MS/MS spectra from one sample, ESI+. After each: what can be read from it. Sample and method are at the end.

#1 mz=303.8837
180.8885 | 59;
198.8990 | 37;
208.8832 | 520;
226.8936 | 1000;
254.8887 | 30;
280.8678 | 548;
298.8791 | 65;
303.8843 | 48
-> Likely inorganic or metal-containing ion. It comes off at 8 s.

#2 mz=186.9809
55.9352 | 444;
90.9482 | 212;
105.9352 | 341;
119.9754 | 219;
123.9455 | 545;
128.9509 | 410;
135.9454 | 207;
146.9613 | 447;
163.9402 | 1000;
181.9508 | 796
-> Likely inorganic or metal-containing ion. It comes off at 13 s.

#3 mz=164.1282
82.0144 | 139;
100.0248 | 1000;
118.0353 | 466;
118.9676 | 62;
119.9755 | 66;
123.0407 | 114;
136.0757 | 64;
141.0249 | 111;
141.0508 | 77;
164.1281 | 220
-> Tentative composition C7H18NO3+. Much of the strong signal is not assigned to this ion. It comes off at 40 s.

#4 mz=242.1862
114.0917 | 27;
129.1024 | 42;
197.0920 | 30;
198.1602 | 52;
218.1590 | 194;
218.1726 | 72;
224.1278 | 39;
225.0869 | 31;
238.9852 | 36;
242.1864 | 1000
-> Tentative composition C12H24N3O2+. The call may need more than this one scan. It comes off at 50 s.

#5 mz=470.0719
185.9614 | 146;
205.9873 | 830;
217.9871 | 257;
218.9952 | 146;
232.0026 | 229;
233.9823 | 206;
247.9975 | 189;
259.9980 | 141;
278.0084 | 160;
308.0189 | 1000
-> Formula: undetermined. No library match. It comes off at 53 s.

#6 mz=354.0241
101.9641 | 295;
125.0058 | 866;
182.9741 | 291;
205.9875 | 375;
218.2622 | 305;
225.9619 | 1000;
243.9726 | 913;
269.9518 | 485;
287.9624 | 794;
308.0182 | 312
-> Likely inorganic or metal-containing ion. It comes off at 55 s.

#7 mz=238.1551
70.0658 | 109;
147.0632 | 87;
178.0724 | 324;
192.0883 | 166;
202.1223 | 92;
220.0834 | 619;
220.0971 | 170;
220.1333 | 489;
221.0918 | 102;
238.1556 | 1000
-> Formula: undetermined. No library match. It comes off at 55 s.

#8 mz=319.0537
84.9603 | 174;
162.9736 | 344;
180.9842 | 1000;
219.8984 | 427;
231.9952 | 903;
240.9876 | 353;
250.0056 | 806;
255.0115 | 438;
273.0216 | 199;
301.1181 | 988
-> Formula: undetermined. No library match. It comes off at 56 s.

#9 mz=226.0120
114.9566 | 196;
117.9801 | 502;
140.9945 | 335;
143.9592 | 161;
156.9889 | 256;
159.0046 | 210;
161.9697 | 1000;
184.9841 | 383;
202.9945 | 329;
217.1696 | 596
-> Likely inorganic or metal-containing ion. It comes off at 61 s.

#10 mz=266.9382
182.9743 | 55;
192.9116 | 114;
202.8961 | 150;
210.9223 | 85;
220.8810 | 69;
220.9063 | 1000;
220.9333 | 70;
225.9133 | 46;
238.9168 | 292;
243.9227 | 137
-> Likely inorganic or metal-containing ion. It comes off at 61 s.

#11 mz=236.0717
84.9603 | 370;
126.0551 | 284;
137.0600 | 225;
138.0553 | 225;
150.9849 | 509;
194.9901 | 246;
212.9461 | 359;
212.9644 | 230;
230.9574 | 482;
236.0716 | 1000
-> Tentative composition C10H15NNaO2S+. This ion alone may not settle the call. It comes off at 63 s.

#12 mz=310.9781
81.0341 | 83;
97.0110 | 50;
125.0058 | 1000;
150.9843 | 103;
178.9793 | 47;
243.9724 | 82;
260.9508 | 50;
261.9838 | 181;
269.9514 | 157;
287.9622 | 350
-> Likely inorganic or metal-containing ion. It comes off at 69 s.

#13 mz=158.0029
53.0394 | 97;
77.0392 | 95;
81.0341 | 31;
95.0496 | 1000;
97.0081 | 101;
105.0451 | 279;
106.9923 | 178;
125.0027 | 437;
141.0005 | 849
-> Formula: undetermined. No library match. It comes off at 92 s.

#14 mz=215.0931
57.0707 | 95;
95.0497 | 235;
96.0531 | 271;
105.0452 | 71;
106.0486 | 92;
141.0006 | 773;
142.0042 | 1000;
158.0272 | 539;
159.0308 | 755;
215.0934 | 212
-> Losses from the precursor: C4H8 to 159.0308. Formula: undetermined. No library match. It comes off at 100 s.

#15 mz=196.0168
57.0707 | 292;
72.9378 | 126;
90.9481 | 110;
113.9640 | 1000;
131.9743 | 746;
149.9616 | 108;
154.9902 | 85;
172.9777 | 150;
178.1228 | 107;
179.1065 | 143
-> Likely inorganic or metal-containing ion. It comes off at 106 s.

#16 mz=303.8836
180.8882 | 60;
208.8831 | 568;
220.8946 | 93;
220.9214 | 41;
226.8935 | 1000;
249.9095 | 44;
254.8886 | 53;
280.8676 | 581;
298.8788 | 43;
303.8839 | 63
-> Likely inorganic or metal-containing ion. It comes off at 106 s.

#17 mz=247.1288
72.0815 | 915 [C4H10N+ valine immonium];
84.0450 | 344 [C4H6NO+];
118.0866 | 1000 [C5H12NO2+ (*NC(C(=O)O)C(C)C)];
130.0501 | 188 [C5H8NO3+ (*C(=O)CCC(N)C(=O)O)];
156.1020 | 43 [C8H14NO2+ (C2H5NO3 lost)];
184.0970 | 268 [C9H14NO3+ (CH5NO2 lost)];
230.1024 | 239 [C10H16NO5+ (NH3 lost)];
247.1289 | 491 [C10H19N2O5+ (precursor)]
-> Likely gamma-glutamylvaline, CC(C)C(NC(=O)CCC(N)C(=O)O)C(=O)O (C10H18N2O5, [M+H]+). Class: Carboxylic acids and derivatives. It comes off at 109 s.
Ranked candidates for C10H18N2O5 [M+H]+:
gamma-glutamylvaline, CC(C)C(NC(=O)CCC(N)C(=O)O)C(=O)O, p=71%
2-amino-5-[[(1S)-1-carboxybutyl]amino]-5-oxopentanoic acid, CCCC(NC(=O)CCC(N)C(=O)O)C(=O)O, p=4%
something else, p=25%

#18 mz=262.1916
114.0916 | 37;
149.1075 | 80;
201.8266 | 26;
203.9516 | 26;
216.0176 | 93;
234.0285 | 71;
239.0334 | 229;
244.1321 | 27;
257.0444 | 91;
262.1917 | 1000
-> Formula: undetermined. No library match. It comes off at 111 s.

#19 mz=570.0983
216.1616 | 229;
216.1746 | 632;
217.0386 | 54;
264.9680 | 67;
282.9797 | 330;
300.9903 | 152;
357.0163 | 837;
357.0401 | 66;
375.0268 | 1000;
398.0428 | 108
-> Formula: undetermined. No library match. It comes off at 114 s.

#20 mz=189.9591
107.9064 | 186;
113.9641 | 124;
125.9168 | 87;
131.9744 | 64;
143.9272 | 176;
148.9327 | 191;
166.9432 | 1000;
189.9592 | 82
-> Likely inorganic or metal-containing ion. It comes off at 119 s.

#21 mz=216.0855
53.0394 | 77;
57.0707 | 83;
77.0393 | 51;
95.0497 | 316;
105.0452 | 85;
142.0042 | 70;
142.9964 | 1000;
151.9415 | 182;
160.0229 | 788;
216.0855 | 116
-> Losses from the precursor: C4H8 to 160.0229. Formula: undetermined. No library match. It comes off at 123 s.

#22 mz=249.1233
72.0515 | 48;
161.0965 | 59 [C11H13O+ (C2H4N2O2 lost)];
163.0631 | 51;
203.1070 | 56;
204.1019 | 47 [C12H14NO2+ (CH3NO lost)];
216.2386 | 47;
221.1039 | 233;
231.1129 | 1000 [C13H15N2O2+ (H2O lost)];
231.1375 | 57;
249.1230 | 416 [C13H17N2O3+ (precursor)]
-> Likely formula C13H16N2O3 ([M+H]+, ion C13H17N2O3+). It comes off at 127 s.
Ranked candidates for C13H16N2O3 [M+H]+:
COc1ccc(C(O)c2nccn2C)cc1OC, p=12%
something else, p=88%

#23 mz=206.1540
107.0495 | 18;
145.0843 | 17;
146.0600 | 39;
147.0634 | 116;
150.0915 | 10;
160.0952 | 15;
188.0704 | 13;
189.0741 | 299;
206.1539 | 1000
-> Ion formula C13H20NO+; adduct and structure open. This ion alone may not settle the call. It comes off at 135 s.

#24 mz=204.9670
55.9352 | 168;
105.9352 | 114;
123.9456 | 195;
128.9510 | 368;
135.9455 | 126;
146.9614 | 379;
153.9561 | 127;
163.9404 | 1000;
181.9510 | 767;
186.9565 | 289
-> Likely inorganic or metal-containing ion. It comes off at 145 s.

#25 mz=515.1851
74.9572 | 8;
108.9456 | 8;
142.0918 | 8;
217.9908 | 8 [C4H5NNaO8+];
237.7994 | 8;
312.1055 | 198 [C12H19NNaO7+];
313.7054 | 9;
515.1852 | 1000 [C20H32N2NaO12+ (precursor)]
-> Likely formula C20H32N2O12 ([M+Na]+, ion C20H32N2NaO12+). Class: Organooxygen compounds. This ion alone may not settle the call. It comes off at 148 s.

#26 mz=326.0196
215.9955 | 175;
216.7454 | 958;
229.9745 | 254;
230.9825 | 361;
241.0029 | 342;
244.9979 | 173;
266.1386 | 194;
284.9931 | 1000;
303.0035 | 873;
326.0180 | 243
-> Formula: undetermined. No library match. It comes off at 148 s.

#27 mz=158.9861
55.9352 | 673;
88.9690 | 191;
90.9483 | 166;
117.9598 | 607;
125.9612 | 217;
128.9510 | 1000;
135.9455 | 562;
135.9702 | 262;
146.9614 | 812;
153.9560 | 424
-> Likely inorganic or metal-containing ion. It comes off at 157 s.

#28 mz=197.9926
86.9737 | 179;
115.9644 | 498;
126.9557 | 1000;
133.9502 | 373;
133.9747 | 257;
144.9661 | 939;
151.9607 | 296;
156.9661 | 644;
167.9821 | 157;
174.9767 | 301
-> Likely inorganic or metal-containing ion. It comes off at 159 s.

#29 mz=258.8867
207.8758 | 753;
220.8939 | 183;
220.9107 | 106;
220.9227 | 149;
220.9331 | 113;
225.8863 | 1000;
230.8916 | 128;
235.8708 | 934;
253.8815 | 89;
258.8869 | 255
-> Likely iron adduct ion: Fe2C4H5NO5+. It comes off at 167 s.

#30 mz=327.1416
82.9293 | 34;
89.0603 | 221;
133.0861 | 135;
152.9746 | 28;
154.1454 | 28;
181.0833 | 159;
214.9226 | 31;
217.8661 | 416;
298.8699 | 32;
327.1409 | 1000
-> Losses from the precursor: C6H10O4 to 181.0833. Formula: undetermined. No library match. It comes off at 168 s.

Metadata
Study organism: Synechococcus and Environmental
MS platform: Q-Exactive HF
Preparation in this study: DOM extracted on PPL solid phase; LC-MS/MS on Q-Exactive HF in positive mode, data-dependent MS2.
Method: Q-Exactive HF, positive mode, MS2
Data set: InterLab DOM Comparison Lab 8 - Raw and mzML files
Keywords: InterLab DOM Samples
MassIVE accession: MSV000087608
